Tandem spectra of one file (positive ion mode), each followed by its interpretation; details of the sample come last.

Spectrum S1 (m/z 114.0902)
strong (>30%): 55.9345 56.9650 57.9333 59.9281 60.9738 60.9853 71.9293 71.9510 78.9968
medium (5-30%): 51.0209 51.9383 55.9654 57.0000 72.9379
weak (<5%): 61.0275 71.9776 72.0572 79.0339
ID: Composition C6H12NO+; not identified further. A better scan would help confirm this. Some main peaks are unassigned, so the spectrum may be mixed. Observed at 18.2 min.

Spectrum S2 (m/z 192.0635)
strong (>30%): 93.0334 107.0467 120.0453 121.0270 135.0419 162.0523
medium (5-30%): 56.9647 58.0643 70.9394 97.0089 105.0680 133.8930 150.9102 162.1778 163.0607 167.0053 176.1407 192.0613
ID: Best ion formula, uncertain: C10H10NO3+. Observed at 18.2 min.

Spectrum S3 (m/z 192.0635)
strong (>30%): 65.0388 [C5H5+] 77.0378 [C6H5+] 79.0538 [C6H7+] 102.0322 [C7H4N+] 107.0452
medium (5-30%): 51.0242 58.0637 65.0720 81.0317 92.0495 [C6H6N+] 93.0304 95.0835 104.9573 128.9093 135.0419 [C8H7O2+] 138.8960 184.9538 188.9229
ID: Ion C10H10NO3+, likely [M+H]+ of C10H9NO3; structure open. Observed at 18.2 min.
Candidates for C10H9NO3 [M+H]+, with the chance of each: 0.09 1-benzofuran-7-yl N-methylcarbamate, CNC(=O)Oc1cccc2ccoc12 | 0.05 NCC(=O)c1ccc2c(c1)OC=CO2 (in silico) | 0.86 other

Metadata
Species: Brachypodium distachyon
Acquired on: 6520 Quadrupole Time-of-Flight LC/MS
Material: plant growth solution
Strain: Bd21 and SBW25
Study: Exometabolome of Brachypodium and rhizosphere Pseudomonas fluorescens with and without Fe
Accession: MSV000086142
